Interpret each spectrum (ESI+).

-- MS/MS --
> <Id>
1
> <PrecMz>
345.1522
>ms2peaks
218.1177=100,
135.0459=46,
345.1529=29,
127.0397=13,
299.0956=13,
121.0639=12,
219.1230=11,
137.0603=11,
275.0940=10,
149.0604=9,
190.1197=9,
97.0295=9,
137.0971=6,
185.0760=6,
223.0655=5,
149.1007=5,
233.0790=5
Small ions: 137.0971 C9H13O+, 127.0397 C6H7O3+, 97.0295 C5H5O2+. No confident formula. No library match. It comes off at 201 s.

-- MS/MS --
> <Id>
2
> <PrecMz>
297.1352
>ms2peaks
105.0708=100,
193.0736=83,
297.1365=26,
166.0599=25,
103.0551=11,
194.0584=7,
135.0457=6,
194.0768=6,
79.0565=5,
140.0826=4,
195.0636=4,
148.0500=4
Candidate ion formulas, none certain: C16H17N4O2+, score 0.53. Top candidate: [M+H]+ of C16H16N4O2. Assuming C16H17N4O2+: assigned ions: 193.0736 C8H9N4O2+, 140.0826 C6H10N3O+, 105.0708 C8H9+, 103.0551 C8H7+. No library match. It comes off at 317 s.

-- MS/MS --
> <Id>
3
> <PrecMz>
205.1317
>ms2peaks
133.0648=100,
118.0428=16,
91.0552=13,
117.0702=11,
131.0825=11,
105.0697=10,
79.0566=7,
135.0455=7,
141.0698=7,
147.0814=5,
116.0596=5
Small ions: 131.0825 C5H11N2O2+, 105.0697 C8H9+. No confident formula. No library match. It comes off at 249 s.

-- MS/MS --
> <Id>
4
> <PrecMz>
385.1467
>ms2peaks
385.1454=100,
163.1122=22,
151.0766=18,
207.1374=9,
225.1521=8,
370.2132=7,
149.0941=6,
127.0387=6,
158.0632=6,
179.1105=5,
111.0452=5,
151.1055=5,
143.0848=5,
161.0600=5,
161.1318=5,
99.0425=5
Small ions: 163.1122 C11H15O+, 151.0766 C9H11O2+. No confident formula. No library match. It comes off at 221 s.

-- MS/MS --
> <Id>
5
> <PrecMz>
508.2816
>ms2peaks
161.0605=100 <C10H9O2+>,
330.2155=18,
348.2279=11,
162.0641=9,
133.0634=7,
218.1181=7 <C13H16NO2+>,
331.2170=6,
505.3380=4,
461.1195=4
Tentative composition C29H38N3O5+. It comes off at 326 s.

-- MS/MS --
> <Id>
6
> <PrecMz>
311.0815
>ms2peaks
156.0773=100 <C6H10N3O2+>,
156.0118=38 <C6H6NO2S+>,
108.0450=37 <C6H6NO+>,
92.0504=19 <C6H6N+>,
311.0816=18 <C12H15N4O4S+ (precursor)>,
154.0619=12 <C6H8N3O2+>,
245.1038=12 <C12H13N4O2+ (H2O2S lost)>,
173.0592=8,
155.0691=8,
218.0229=7,
157.0799=6,
230.0807=5,
141.0533=4,
127.0507=4,
125.0593=3,
110.0605=3
Likely Sulfadimethoxine, COc1cc(NS(=O)(=O)c2ccc(N)cc2)nc(OC)n1 (C12H14N4O4S, [M+H]+). Class: Benzene and substituted derivatives. It comes off at 263 s.
Ranked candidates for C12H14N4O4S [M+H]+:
  Sulfadimethoxine, COc1cc(NS(=O)(=O)c2ccc(N)cc2)nc(OC)n1: 79%
  sulphamoprine, COc1cc(OC)nc(NS(=O)(=O)c2ccc(N)cc2)n1: 9%
  Sulfadoxine, COc1ncnc(NS(=O)(=O)c2ccc(N)cc2)c1OC: 5%
  other: 7%

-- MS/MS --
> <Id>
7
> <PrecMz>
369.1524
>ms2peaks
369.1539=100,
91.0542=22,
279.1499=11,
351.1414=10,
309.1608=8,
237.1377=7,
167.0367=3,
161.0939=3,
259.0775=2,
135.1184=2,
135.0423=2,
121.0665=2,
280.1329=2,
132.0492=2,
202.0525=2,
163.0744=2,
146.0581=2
Tentative composition C16H26NaO8+. Another ion of the same compound would help confirm this. It comes off at 251 s.

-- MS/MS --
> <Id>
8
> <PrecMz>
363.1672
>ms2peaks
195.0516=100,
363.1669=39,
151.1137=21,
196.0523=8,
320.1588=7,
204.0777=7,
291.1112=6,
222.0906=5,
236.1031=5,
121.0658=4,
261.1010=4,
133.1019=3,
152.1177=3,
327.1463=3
Candidate ion formulas, none certain: C17H23N4O5+, score 0.48. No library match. It comes off at 217 s.

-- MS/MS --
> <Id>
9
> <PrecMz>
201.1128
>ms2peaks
95.0862=100 <C7H11+>,
93.0710=36 <C7H9+>,
91.0557=26,
109.1016=26 <C8H13+ (C2H4O4 lost)>,
119.0860=20 <C9H11+ (CH6O4 lost)>,
137.0962=15 <C9H13O+ (CH2O2 + H2O lost)>,
105.0441=7,
95.0495=7 <C6H7O+>,
81.0703=7 <C6H9+>,
96.0891=6,
110.1038=6,
71.0494=5 <C4H7O+>,
69.0355=4,
174.0908=4,
67.0566=4
C10H17O4+; most likely C10H16O4 as [M+H]+. No structure assigned. It comes off at 262 s.

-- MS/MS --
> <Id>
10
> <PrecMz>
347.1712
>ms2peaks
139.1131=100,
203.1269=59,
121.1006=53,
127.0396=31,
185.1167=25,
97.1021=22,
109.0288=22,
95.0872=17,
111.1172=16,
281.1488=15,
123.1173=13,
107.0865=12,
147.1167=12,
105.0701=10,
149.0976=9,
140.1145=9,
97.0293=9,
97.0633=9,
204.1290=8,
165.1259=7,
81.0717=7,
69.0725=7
Small ions: 127.0396 C6H7O3+, 123.1173 C9H15+, 111.1172 C8H15+, 109.0288 C6H5O2+, 107.0865 C8H11+, 105.0701 C8H9+, 97.1021 C7H13+, 97.0293 C5H5O2+. No confident formula. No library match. It comes off at 245 s.

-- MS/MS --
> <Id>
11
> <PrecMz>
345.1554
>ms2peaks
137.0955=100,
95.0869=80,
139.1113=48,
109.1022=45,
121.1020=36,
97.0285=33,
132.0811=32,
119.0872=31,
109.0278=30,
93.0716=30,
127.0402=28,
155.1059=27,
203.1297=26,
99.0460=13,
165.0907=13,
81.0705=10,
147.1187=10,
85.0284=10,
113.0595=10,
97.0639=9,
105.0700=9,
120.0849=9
Ion formula C16H25O8+; adduct and structure open. This scan alone may not settle the call. It comes off at 240 s.

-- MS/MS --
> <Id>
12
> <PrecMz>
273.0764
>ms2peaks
199.0757=100 <C13H11O2+ (C2H2O3 lost)>,
153.0188=51 <C7H5O4+>,
149.0244=41 <C8H5O3+>,
227.0709=17 <C14H11O3+ (CH2O2 lost)>,
200.0788=11,
153.0693=10,
271.0616=9,
181.0641=9,
255.0662=7 <C15H11O4+ (H2O lost)>,
121.0296=7 <C7H5O2+>,
209.0641=6,
171.0816=4 <C12H11O+>,
129.0706=4,
150.0274=4,
154.0223=4,
103.0563=3
Tentatively Pinobanksin, O=C1c2c(O)cc(O)cc2OC(c2ccccc2)C1O (C15H12O5, [M+H]+). Class: Flavonoids. It comes off at 293 s.
Ranked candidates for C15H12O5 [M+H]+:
  Pinobanksin, O=C1c2c(O)cc(O)cc2OC(c2ccccc2)C1O: 65%
  4,6,7-trihydroxy-3-phenyl-3,4-dihydrochromen-2-one, O=C1Oc2cc(O)c(O)cc2C(O)C1c1ccccc1: 5%
  other: 30%

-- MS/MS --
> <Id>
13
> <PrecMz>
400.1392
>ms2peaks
274.1088=100 <C15H16NO4+>,
135.0456=61,
121.0648=21 <C8H9O+>,
200.1074=18 <C13H14NO+>,
245.0811=16 <C14H13O4+>,
275.1001=11 <C11H17NO7+•>,
127.0402=8 <C6H7O3+>,
256.1024=7,
400.1422=6 <C21H22NO7+ (precursor)>,
121.1016=6 <C9H13+>,
228.1009=6,
138.0565=5,
306.1406=5,
189.0923=5 <C12H13O2+>,
165.0905=5,
192.0980=5,
177.1279=5 <C12H17O+>,
238.0861=5
C21H22NO7+; most likely C21H21NO7 as [M+H]+. No structure assigned. This scan alone may not settle the call. It comes off at 221 s.

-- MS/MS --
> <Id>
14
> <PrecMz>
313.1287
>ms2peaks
149.0598=100 <C9H9O2+>,
121.0659=32 <C8H9O+>,
189.0925=30 <C12H13O2+>,
161.0975=28 <C11H13O+>,
203.1083=28 <C13H15O2+>,
127.0392=24 <C6H7O3+>,
231.1023=24 <C14H15O3+ (CH6O4 lost)>,
293.1374=24,
211.0603=23 <C10H11O5+>,
175.1134=22 <C12H15O+>,
311.1516=21,
311.1819=20,
147.1164=18,
187.1125=18 <C13H15O+>,
205.1221=18,
233.1178=18 <C14H17O3+ (CH4O4 lost)>,
185.0969=17 <C13H13O+>,
193.0852=16,
157.1013=15 <C12H13+>,
137.0608=14 <C8H9O2+>,
93.0717=13,
193.0521=13
C15H21O7+; most likely C15H20O7 as [M+H]+. No structure assigned. It comes off at 239 s.
Ranked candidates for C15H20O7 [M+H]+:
  CC1OC(OC2CC(O)Oc3ccccc32)C(O)C(O)C1O: 6%
  Nivalenol, CC1=CC2OC3C(O)C(O)C(C)(C34CO4)C2(CO)C(O)C1=O: 4%
  other: 90%

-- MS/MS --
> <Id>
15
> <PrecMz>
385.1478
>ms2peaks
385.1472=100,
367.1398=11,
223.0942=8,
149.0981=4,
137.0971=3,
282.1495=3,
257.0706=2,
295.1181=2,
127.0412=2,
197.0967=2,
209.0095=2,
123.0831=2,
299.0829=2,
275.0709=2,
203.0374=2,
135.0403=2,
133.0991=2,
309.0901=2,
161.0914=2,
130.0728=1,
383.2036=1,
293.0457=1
Tentative composition C16H26NaO9+. It comes off at 227 s.

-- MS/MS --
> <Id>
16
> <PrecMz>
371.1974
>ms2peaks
371.1973=100 <C21H27N2O4+ (precursor)>,
91.0553=21 <C7H7+>,
237.1391=17 <C16H17N2+>,
279.1356=3 <C14H19N2O4+ (C7H8 lost)>,
238.1405=2,
92.0579=2,
159.0932=2 <C10H11N2+>,
145.0776=1 <C9H9N2+>,
160.0985=1 <C7H14NO3+>,
249.1396=1,
280.1395=1
Tentative composition C21H27N2O4+. It comes off at 248 s.

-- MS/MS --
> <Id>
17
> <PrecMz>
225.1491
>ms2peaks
123.1176=100 <C9H15+>,
85.0295=97 <C4H5O2+>,
119.0862=35 <C9H11+>,
81.0706=31 <C6H9+>,
121.1019=28 <C9H13+>,
149.0972=28 <C10H13O+ (C3H8O2 lost)>,
125.0605=26 <C7H9O2+>,
105.0710=25 <C8H9+>,
147.1167=24 <C11H15+ (C2H6O3 lost)>,
151.0756=22 <C9H11O2+ (C4H10O lost)>,
109.1020=17 <C8H13+>,
145.1018=16 <C11H13+ (C2H8O3 lost)>,
107.0861=15 <C8H11+>,
147.0812=14 <C10H11O+ (C3H10O2 lost)>,
131.0857=13 <C10H11+ (C3H10O3 lost)>,
156.0940=13 <C12H12+•>,
93.0709=12 <C7H9+>,
95.0860=12 <C7H11+>,
139.0768=10 <C8H11O2+ (C5H10O lost)>,
91.0550=10 <C7H7+>,
174.1043=10,
109.0661=9 <C7H9O+>
C13H21O3+; most likely C13H20O3 as [M+H]+. No structure assigned. It comes off at 204 s.

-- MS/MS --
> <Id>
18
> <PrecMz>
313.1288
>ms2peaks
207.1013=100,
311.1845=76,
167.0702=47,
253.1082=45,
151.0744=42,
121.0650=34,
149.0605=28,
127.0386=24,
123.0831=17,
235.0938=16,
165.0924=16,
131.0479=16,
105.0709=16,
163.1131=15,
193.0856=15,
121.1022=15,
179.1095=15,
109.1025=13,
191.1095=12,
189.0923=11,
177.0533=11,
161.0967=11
Ion formula C15H21O7+; adduct and structure open. It comes off at 229 s.

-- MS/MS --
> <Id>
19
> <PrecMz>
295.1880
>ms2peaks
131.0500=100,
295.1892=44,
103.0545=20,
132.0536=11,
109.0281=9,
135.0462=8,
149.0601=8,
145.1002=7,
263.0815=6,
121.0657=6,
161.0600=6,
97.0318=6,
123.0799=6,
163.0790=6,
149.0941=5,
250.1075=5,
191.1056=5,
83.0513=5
No confident formula. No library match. It comes off at 234 s.

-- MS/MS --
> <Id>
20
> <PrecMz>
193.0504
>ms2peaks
119.0498=100 <C8H7O+ (C2H2O3 lost)>,
91.0554=30 <C7H7+>,
147.0458=12,
135.0456=7 <C8H7O2+ (C2H2O2 lost)>,
138.0604=6,
120.0531=5,
65.0397=4 <C5H5+>
C10H9O4+; most likely C10H8O4 as [M+H]+. No structure assigned. It comes off at 135 s.

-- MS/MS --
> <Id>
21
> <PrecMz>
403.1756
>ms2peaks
165.0557=100 <C9H9O3+>,
151.0767=26 <C9H11O2+>,
217.0882=17,
203.1065=12,
189.0911=6 <C12H13O2+>,
166.0570=6,
188.0822=5,
172.0889=5,
324.1387=4,
219.1036=4,
205.0896=4,
152.0795=4,
167.0684=4,
155.0734=3,
191.1080=3
Tentatively Magnone a, COc1ccc(C(=O)C2COC(c3ccc(OC)c(OC)c3)C2CO)cc1OC or a related isomer (C22H26O7, [M+H]+). Class: Furanoid lignans. It comes off at 300 s.
Ranked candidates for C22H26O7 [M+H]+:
  Magnone a, COc1ccc(C(=O)C2COC(c3ccc(OC)c(OC)c3)C2CO)cc1OC: 33%
  other: 67%

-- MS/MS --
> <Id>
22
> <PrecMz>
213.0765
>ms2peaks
154.0627=100 <C8H10O3+•>,
139.0394=85 <C7H7O3+ (C3H6O2 lost)>,
181.0503=77 <C9H9O4+ (CH4O lost)>,
166.0266=19 <C8H6O4+•>,
120.0213=18 <C7H4O2+•>,
111.0444=17 <C6H7O2+>,
153.0549=15 <C8H9O3+ (C2H4O2 lost)>,
138.0309=14 <C7H6O3+•>,
137.0231=12 <C7H5O3+ (C3H8O2 lost)>,
148.0164=11,
125.0605=10 <C7H9O2+ (C3H4O3 lost)>,
121.0280=10 <C7H5O2+ (C3H8O3 lost)>,
108.0213=8,
93.0340=8 <C6H5O+>,
110.0369=7,
136.0169=6,
182.0524=6,
105.0452=6,
94.0423=6,
155.0662=5,
123.0084=5,
140.0430=5
Tentatively Methyl syringate, COC(=O)c1cc(OC)c(O)c(OC)c1 or a related isomer (C10H12O5, [M+H]+). Class: Benzene and substituted derivatives. It comes off at 250 s.
Ranked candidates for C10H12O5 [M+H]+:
  Methyl syringate, COC(=O)c1cc(OC)c(O)c(OC)c1: 42%
  COC(=O)c1cc(O)c(OC)c(OC)c1: 19%
  other: 39%

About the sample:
Source given for the study: food metagenome
MS platform: maXis
Preparation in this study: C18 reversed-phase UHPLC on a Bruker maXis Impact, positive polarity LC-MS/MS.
Material: corsican honey
Setting: food
Method: maXis Impact C18 RP-UHPLC positive mode
Title: GFOP CMI workshop test data
